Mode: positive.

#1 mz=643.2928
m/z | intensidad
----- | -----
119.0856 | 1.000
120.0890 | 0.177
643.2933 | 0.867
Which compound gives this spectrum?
Tentatively CC(C)(C)c1ccc(OP2OCC3(CO2)COP(=O)(Oc2ccc(C(C)(C)C)cc2C(C)(C)C)OC3)c(C(C)(C)C)c1 (C33H50O7P2, [M+Na]+). Another ion of the same compound would help confirm this. Confidence 0.50. It comes off at 516 s.

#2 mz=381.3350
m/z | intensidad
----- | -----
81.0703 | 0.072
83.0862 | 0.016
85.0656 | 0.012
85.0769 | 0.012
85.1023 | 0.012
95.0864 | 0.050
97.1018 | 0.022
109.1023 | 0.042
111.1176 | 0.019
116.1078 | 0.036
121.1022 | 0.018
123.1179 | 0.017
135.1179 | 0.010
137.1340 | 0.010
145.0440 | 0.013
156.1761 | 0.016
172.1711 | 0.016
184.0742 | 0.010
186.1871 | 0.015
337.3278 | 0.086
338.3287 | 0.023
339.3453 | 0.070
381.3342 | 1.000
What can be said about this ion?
Ion formula probably C22H46NaO3+. Another ion of the same compound would help confirm this. It comes off at 520 s.

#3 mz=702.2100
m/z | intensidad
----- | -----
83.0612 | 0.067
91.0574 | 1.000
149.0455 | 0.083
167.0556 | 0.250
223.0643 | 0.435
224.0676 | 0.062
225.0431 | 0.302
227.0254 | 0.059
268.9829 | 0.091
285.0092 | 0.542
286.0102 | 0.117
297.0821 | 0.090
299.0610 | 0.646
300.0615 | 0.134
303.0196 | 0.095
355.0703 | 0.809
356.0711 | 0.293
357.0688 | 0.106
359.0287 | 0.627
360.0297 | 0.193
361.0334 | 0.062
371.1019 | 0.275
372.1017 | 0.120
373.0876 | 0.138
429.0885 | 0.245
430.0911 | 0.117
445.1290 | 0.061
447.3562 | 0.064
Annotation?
Likely siloxane background ion. Confidence 0.95. It comes off at 514 s.

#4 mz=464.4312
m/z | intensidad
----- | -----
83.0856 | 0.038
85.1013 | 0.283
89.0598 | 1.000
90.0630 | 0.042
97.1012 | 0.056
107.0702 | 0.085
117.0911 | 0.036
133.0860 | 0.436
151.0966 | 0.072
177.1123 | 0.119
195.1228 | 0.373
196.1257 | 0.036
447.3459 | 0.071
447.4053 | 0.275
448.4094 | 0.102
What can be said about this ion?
Tentatively 2-[2-[2-(2-octadecoxyethoxy)ethoxy]ethoxy]ethanol, CCCCCCCCCCCCCCCCCCOCCOCCOCCOCCO or a related isomer (C26H54O5, [M+NH4]+). Confidence 0.69. It comes off at 517 s.
Structure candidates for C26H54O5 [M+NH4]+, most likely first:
2-[2-[2-(2-octadecoxyethoxy)ethoxy]ethoxy]ethanol, CCCCCCCCCCCCCCCCCCOCCOCCOCCOCCO 0.69
other 0.31

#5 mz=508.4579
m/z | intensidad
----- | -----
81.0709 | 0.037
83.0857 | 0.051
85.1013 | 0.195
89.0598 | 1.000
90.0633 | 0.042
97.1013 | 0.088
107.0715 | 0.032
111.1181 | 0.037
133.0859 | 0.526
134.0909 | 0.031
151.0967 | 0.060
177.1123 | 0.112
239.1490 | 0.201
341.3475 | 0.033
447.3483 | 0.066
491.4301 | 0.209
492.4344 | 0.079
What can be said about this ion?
Tentatively 2-[2-[2-[2-(2-octadecoxyethoxy)ethoxy]ethoxy]ethoxy]ethanol, CCCCCCCCCCCCCCCCCCOCCOCCOCCOCCOCCO or a related isomer (C28H58O6, [M+NH4]+). Likely class: Organooxygen compounds. Confidence 0.59. It comes off at 516 s.
Structure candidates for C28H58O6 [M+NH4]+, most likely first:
2-[2-[2-[2-(2-octadecoxyethoxy)ethoxy]ethoxy]ethoxy]ethanol, CCCCCCCCCCCCCCCCCCOCCOCCOCCOCCOCCO 0.59
other 0.41

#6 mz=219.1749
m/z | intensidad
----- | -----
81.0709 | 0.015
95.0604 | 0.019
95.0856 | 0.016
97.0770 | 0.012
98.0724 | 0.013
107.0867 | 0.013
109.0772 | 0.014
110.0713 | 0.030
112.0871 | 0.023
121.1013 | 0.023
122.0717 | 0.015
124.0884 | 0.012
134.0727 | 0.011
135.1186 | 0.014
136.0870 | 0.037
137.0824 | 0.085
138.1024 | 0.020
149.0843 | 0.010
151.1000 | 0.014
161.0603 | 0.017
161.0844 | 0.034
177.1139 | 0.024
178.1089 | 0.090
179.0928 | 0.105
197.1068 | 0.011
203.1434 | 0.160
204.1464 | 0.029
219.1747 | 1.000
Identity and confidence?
Ion formula probably C15H23O+. The call may need more than this one scan. It comes off at 518 s.

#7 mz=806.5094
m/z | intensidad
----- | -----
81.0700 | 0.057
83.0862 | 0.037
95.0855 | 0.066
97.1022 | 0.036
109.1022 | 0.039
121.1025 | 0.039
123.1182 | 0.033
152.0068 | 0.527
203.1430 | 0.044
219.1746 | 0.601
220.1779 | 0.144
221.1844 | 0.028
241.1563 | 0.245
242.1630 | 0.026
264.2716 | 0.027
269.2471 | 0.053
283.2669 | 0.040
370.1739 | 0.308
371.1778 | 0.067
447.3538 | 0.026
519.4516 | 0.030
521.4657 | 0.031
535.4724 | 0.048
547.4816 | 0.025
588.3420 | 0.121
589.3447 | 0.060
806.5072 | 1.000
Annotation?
Tentatively Irganox 3114, CC(C)(C)c1cc(Cn2c(=O)n(Cc3cc(C(C)(C)C)c(O)c(C(C)(C)C)c3)c(=O)n(Cc3cc(C(C)(C)C)c(O)c(C(C)(C)C)c3)c2=O)cc(C(C)(C)C)c1O (C48H69N3O6, [M+Na]+). Likely class: Benzene and substituted derivatives. Confidence 0.66. It comes off at 518 s.
Structure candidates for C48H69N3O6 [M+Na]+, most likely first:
Irganox 3114, CC(C)(C)c1cc(Cn2c(=O)n(Cc3cc(C(C)(C)C)c(O)c(C(C)(C)C)c3)c(=O)n(Cc3cc(C(C)(C)C)c(O)c(C(C)(C)C)c3)c2=O)cc(C(C)(C)C)c1O 0.66
other 0.34

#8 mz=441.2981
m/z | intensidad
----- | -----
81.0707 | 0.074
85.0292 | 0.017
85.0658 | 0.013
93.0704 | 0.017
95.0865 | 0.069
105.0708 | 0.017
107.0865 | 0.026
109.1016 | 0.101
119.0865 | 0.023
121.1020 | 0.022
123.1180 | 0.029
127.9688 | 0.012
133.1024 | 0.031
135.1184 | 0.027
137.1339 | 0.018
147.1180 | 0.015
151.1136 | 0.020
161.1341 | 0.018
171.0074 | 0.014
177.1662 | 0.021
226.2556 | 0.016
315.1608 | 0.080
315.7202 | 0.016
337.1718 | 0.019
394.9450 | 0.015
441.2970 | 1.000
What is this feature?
C26H42NaO4+; most likely C26H42O4 as [M+Na]+. No structure assigned. Another ion of the same compound would help confirm this. Confidence 0.89. It comes off at 518 s.

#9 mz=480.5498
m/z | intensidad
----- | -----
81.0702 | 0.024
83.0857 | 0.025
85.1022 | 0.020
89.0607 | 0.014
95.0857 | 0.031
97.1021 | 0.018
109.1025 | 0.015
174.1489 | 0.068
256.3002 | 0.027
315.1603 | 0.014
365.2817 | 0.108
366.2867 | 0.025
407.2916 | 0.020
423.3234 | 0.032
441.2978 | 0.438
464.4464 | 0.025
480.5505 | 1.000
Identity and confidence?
Likely siloxane background ion. This scan alone may not settle the call. Confidence 0.93. It comes off at 520 s.

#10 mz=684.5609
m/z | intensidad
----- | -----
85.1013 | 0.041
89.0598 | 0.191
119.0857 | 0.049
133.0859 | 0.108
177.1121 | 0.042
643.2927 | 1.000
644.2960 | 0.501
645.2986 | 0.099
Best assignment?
C36H78NO10+; most likely C36H74O10 as [M+NH4]+. No structure assigned. Some main peaks are unassigned, so the spectrum may be mixed. It comes off at 513 s.

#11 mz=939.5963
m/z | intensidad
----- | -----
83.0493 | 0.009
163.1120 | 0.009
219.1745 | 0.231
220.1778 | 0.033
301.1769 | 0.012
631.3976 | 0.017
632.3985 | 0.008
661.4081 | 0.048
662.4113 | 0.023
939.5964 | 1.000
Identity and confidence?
Tentatively CC(C)(C)c1cc(CCC(=O)OCC(CO)(COC(=O)CCc2cc(C(C)(C)C)c(O)c(C(C)(C)C)c2)COC(=O)CCc2cc(C(C)(C)C)c(O)c(C(C)(C)C)c2)cc(C(C)(C)C)c1O (C56H84O10, [M+Na]+). Confidence 0.67. It comes off at 514 s.
Structure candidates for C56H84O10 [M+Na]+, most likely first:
CC(C)(C)c1cc(CCC(=O)OCC(CO)(COC(=O)CCc2cc(C(C)(C)C)c(O)c(C(C)(C)C)c2)COC(=O)CCc2cc(C(C)(C)C)c(O)c(C(C)(C)C)c2)cc(C(C)(C)C)c1O 0.67
other 0.33

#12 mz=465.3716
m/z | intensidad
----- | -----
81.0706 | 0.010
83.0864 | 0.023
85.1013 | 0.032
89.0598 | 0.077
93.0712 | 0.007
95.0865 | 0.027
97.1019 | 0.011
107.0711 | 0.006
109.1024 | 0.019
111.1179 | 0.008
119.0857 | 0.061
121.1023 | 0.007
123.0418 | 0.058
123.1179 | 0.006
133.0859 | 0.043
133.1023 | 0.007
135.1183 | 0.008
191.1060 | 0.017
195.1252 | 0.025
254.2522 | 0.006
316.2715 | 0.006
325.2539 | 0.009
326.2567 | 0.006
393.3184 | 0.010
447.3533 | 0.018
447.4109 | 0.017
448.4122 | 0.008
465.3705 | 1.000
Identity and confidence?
C30H50NaO2+; most likely C30H50O2 as [M+Na]+. No structure assigned. Likely class: Prenol lipids. Another ion of the same compound would help confirm this. Confidence 0.86. It comes off at 519 s.

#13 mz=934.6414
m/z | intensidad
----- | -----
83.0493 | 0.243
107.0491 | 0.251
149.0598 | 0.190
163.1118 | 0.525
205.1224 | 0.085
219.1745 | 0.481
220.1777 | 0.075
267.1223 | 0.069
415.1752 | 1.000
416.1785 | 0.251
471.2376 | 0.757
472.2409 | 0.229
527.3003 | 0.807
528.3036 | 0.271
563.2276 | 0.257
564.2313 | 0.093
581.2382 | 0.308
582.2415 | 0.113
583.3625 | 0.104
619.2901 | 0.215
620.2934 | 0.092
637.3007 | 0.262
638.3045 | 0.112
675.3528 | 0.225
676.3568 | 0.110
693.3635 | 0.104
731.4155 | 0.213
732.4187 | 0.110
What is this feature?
[M+NH4]+ of C56H84O10, probably CC(C)(C)c1cc(CCC(=O)OCC(CO)(COC(=O)CCc2cc(C(C)(C)C)c(O)c(C(C)(C)C)c2)COC(=O)CCc2cc(C(C)(C)C)c(O)c(C(C)(C)C)c2)cc(C(C)(C)C)c1O. Confidence 0.75. It comes off at 514 s.
Structure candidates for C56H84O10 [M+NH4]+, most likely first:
CC(C)(C)c1cc(CCC(=O)OCC(CO)(COC(=O)CCc2cc(C(C)(C)C)c(O)c(C(C)(C)C)c2)COC(=O)CCc2cc(C(C)(C)C)c(O)c(C(C)(C)C)c2)cc(C(C)(C)C)c1O 0.75
other 0.25

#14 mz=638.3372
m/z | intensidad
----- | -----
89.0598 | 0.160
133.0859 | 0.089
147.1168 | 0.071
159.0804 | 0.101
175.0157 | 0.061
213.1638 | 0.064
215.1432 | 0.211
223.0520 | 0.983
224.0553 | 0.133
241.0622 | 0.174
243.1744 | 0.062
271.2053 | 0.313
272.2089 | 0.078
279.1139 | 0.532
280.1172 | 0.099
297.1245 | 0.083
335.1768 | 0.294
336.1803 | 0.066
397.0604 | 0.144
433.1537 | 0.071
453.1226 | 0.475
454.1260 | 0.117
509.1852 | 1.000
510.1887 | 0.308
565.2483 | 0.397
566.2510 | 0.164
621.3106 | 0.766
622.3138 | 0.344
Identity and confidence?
Tentatively CC(C)(C)c1ccc(OP2OCC3(CO2)COP(=O)(Oc2ccc(C(C)(C)C)cc2C(C)(C)C)OC3)c(C(C)(C)C)c1 (C33H50O7P2, [M+NH4]+). Confidence 0.54. It comes off at 512 s.
Structure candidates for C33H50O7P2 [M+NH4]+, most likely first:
CC(C)(C)c1ccc(OP2OCC3(CO2)COP(=O)(Oc2ccc(C(C)(C)C)cc2C(C)(C)C)OC3)c(C(C)(C)C)c1 0.54
other 0.46

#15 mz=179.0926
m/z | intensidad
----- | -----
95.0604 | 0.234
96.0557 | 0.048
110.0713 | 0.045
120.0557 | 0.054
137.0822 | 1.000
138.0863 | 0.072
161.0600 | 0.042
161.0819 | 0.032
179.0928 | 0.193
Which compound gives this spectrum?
C8H11N4O+; most likely C8H10N4O as [M+H]+. No structure assigned. Confidence 0.83. It comes off at 511 s.

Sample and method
Organisms in the study include: Homo sapiens, Propionibacterium acnes
Mass spectrometer: Q Exactive
Preparation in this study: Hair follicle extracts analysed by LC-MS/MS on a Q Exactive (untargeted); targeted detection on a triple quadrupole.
This injection: material: hair follicle extract
Study: hair follicles propimycin detection
